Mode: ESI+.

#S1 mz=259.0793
  155.0381,"10000" C5H7N4S+ (*Cc1csc(N=C(N)N)n1)
  189.0261,"5137" C5H9N4S2+ (*SCc1csc(N=C(N)N)n1)
  113.0169,"1906" C4H5N2S+ (loss of C4H10N4S)
  138.0121,"1422" C5H4N3S+ (loss of C3H11N3S)
  156.0432,"1172"
  190.0272,"493"
  84.0828,"469"
-> [M+H]+ of C8H14N6S2, probably N=C(N)CCSCc1csc(N=C(N)N)n1. Confidence 0.76. RT 64 s.
Candidates for C8H14N6S2 [M+H]+, with the chance of each: N=C(N)CCSCc1csc(N=C(N)N)n1 0.76; other 0.24

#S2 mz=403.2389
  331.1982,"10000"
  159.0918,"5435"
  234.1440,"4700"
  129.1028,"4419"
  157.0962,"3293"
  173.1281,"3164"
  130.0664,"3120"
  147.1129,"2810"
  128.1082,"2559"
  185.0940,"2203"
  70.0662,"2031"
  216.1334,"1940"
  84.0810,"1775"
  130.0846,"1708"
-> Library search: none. No confident formula. Small ions: 159.0918 C10H11N2+, 147.1129 C6H15N2O2+, 129.1028 C6H13N2O+, 84.0810 C5H10N+. Possible markers: 159.0918 (tryptophan immonium), 84.0810 (lysine or pipecolate immonium). RT 170 s.

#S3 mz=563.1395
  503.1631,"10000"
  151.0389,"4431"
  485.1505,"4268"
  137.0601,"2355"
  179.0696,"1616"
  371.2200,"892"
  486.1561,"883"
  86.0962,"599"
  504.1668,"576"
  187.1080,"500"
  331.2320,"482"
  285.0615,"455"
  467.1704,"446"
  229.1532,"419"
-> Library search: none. No confident formula. Small ions: 137.0601 C8H9O2+, 86.0962 C5H12N+. RT 234 s.

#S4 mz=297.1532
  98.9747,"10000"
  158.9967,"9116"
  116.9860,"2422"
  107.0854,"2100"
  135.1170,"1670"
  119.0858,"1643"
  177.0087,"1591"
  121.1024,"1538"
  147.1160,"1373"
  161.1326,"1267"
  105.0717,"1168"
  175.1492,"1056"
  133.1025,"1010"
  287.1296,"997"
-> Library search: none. No confident formula. Small ions: 161.1326 C12H17+, 135.1170 C10H15+, 119.0858 C9H11+, 107.0854 C8H11+. RT 317 s.

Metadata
Species: Acinonyx jubatus
Instrument: maXis
Preparation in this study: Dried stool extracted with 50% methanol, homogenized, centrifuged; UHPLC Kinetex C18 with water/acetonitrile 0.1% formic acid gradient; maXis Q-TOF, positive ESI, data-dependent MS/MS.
Sample: treatment: Special Beef diet; material: feces; health: healthy
Study: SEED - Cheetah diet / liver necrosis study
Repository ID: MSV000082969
